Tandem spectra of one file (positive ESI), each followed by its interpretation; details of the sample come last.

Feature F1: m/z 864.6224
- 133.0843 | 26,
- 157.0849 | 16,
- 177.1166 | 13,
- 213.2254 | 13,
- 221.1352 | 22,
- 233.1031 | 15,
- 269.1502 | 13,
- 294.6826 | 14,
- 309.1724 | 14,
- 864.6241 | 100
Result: Ion formula probably C42H90NO16+. A better scan would help confirm this. tR 6.7 min.

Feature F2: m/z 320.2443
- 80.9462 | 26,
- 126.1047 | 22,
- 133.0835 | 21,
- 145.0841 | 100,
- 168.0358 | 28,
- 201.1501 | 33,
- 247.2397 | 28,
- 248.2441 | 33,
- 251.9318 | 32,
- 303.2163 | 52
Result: Composition C16H34NO5+; not identified further. A better scan would help confirm this. Much of the strong signal is not assigned to this ion. tR 7.0 min.

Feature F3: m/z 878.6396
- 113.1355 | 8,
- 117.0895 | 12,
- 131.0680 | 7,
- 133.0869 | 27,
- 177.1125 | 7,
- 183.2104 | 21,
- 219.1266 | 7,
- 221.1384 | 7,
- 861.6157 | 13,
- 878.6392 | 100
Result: Neutral losses: NH3 to 861.6157. Formula: undetermined. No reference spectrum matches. tR 7.1 min.

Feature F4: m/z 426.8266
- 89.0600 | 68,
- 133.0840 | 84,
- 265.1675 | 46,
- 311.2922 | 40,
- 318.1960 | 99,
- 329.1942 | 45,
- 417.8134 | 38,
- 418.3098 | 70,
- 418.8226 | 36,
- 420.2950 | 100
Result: Small ions: 89.0600 C4H9O2+. Formula: undetermined. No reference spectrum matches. tR 7.1 min.

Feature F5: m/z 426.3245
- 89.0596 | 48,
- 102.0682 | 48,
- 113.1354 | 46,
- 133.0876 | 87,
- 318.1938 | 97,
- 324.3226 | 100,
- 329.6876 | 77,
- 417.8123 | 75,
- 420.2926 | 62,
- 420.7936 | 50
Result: Ion formula probably C24H44NO5+. The call may need more than this one scan. Much of the strong signal is not assigned to this ion. tR 7.1 min.

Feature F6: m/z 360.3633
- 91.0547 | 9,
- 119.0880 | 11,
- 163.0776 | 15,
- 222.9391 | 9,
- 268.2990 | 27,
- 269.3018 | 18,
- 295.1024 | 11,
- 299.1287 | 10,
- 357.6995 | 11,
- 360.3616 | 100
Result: Tentatively Cetalkonium, CCCCCCCCCCCCCCCC[N+](C)(C)Cc1ccccc1 or a related isomer (C25H46N, [M]+). tR 7.2 min.

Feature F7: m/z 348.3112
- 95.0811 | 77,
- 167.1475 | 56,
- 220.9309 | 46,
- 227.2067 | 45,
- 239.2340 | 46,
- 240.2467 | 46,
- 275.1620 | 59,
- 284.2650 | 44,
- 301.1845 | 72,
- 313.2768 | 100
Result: Composition C19H42NO4+; not identified further. A better scan would help confirm this. Much of the strong signal is not assigned to this ion. tR 7.5 min.

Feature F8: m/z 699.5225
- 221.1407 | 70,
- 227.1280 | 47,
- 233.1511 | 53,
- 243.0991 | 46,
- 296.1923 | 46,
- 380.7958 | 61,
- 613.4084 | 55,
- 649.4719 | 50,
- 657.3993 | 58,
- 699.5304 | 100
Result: Ion formula probably C36H75O12+. Another ion of the same compound would help confirm this. Much of the strong signal is not assigned to this ion. tR 7.5 min.

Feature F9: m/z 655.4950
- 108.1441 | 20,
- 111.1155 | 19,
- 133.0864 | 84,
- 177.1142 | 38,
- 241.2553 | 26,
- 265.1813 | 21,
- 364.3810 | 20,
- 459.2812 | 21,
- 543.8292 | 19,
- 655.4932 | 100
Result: Ion formula probably C34H71O11+. A better scan would help confirm this. Much of the strong signal is not assigned to this ion. tR 7.5 min.

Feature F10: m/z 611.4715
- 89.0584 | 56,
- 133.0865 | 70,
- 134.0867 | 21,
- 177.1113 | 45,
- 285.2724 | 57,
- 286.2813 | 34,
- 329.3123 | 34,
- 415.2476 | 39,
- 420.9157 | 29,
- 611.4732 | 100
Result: Ion formula probably C32H67O10+. Much of the strong signal is not assigned to this ion. tR 7.5 min.

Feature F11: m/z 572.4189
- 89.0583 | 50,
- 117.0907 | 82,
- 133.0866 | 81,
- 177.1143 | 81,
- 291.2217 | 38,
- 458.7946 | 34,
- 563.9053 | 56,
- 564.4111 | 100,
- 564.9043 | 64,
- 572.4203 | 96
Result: Ion formula probably C31H58NO8+. The call may need more than this one scan. Much of the strong signal is not assigned to this ion. tR 7.6 min.

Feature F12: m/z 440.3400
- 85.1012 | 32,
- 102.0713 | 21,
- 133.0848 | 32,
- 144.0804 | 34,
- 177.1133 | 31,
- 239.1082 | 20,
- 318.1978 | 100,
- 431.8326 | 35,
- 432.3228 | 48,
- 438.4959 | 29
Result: Small ions: 85.1012 C6H13+. Formula: undetermined. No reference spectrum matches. tR 7.7 min.

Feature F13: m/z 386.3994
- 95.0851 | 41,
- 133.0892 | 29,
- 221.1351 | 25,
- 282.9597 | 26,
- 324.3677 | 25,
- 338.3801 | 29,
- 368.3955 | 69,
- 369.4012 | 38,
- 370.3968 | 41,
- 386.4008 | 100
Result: Ion formula probably C24H52NO2+. A better scan would help confirm this. Much of the strong signal is not assigned to this ion. tR 7.8 min.

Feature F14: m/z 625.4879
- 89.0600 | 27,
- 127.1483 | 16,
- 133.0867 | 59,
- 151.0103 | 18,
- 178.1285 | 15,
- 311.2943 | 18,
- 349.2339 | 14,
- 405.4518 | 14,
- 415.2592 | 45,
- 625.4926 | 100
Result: Ion formula probably C33H69O10+. Another ion of the same compound would help confirm this. tR 7.9 min.

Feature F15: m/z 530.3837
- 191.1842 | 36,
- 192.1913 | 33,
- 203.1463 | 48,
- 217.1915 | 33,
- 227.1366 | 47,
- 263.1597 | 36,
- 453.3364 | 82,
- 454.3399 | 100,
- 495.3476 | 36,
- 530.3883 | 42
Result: Ion formula probably C32H52NO5+. tR 7.9 min.

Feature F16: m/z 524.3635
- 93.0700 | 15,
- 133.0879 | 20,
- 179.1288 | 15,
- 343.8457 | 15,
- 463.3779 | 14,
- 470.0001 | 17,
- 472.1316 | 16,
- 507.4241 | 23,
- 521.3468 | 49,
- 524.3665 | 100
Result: Small ions: 93.0700 C7H9+. Formula: undetermined. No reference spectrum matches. tR 8.1 min.

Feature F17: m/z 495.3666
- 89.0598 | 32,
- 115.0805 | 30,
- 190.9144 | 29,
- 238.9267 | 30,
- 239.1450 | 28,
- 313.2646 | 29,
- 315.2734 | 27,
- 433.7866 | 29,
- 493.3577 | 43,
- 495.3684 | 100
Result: Small ions: 89.0598 C4H9O2+. Formula: undetermined. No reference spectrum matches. tR 8.1 min.

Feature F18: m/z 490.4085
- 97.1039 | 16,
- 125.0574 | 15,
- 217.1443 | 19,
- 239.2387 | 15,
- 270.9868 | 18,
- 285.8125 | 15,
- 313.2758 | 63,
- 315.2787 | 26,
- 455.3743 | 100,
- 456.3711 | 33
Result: Ranked ion formulas (unconfirmed): C27H56NO6+ (score 0.43, explains 50%). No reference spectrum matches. tR 8.1 min.

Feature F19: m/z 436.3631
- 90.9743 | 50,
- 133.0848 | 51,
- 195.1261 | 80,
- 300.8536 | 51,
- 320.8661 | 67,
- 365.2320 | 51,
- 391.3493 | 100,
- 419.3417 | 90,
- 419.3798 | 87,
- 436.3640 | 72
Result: Formula: undetermined. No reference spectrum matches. tR 8.1 min.

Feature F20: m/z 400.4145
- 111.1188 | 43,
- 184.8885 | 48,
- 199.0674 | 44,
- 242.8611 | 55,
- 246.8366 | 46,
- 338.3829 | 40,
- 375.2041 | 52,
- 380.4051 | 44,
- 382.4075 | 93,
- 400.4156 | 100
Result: Ion formula probably C25H54NO2+. A better scan would help confirm this. Much of the strong signal is not assigned to this ion. tR 8.2 min.

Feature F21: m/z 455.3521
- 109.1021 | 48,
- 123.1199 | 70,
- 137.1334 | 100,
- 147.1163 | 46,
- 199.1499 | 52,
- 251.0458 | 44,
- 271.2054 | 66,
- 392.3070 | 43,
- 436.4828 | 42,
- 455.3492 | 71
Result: Ion formula probably C30H47O3+. Much of the strong signal is not assigned to this ion. tR 8.2 min.

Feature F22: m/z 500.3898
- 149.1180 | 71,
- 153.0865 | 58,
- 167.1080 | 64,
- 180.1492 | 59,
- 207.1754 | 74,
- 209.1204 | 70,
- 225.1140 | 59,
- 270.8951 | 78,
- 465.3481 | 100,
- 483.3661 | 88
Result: Small ions: 167.1080 C10H15O2+. Formula: undetermined. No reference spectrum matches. tR 8.4 min.

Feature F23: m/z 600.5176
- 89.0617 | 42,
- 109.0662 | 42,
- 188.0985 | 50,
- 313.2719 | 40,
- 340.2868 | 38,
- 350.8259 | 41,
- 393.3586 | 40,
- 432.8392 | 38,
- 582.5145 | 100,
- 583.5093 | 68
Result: Ion formula probably C35H70NO6+. A better scan would help confirm this. Much of the strong signal is not assigned to this ion. tR 8.4 min.

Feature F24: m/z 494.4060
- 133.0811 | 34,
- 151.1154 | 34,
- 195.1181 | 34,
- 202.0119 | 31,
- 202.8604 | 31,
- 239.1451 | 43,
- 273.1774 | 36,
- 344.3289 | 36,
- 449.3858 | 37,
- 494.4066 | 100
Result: Neutral losses: CH3NO to 449.3858. Formula: undetermined. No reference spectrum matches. tR 8.4 min.

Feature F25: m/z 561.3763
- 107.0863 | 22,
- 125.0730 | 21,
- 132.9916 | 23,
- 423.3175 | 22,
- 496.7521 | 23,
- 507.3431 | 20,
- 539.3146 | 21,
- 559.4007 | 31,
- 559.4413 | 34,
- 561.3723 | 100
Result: Neutral losses: 3 H2O to 507.3431. Small ions: 107.0863 C8H11+. Formula: undetermined. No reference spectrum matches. tR 8.4 min.

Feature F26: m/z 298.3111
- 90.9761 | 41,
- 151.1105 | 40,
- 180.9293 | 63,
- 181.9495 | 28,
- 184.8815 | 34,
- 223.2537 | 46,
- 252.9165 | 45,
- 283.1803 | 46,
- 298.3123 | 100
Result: Ion formula probably C19H40NO+. Much of the strong signal is not assigned to this ion. tR 8.5 min.

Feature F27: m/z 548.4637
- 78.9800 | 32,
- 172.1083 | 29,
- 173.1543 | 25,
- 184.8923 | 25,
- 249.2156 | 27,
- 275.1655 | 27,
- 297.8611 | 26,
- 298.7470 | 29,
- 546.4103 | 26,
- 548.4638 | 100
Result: Composition C32H63NNaO4+; not identified further. Another ion of the same compound would help confirm this. Much of the strong signal is not assigned to this ion. tR 8.8 min.

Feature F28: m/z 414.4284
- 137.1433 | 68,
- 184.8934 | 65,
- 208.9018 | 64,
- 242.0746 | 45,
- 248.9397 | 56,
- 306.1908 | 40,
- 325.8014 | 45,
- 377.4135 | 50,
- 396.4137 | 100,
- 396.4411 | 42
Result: Ion formula probably C26H56NO2+. A better scan would help confirm this. Much of the strong signal is not assigned to this ion. tR 8.8 min.

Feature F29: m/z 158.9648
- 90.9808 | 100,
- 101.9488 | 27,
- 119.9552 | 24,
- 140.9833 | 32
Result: Probably not a sample metabolite as such: salt cluster ion, C2H2O4Na3+. A better scan would help confirm this. tR 8.8 min.

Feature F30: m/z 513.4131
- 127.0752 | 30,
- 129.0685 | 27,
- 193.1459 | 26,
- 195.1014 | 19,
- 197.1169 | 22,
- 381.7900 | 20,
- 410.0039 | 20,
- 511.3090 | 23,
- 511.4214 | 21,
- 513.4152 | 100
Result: Composition C28H58NaO6+; not identified further. Another ion of the same compound would help confirm this. tR 8.9 min.

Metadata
Organism or sample type: Homo sapiens
Instrument: maXis
Method: C18 positive ESI, maXis Q-TOF
Material: skin swab, Foot
Time: week 1.5
Clinical group: healthy
Treatment: no beauty products
Project: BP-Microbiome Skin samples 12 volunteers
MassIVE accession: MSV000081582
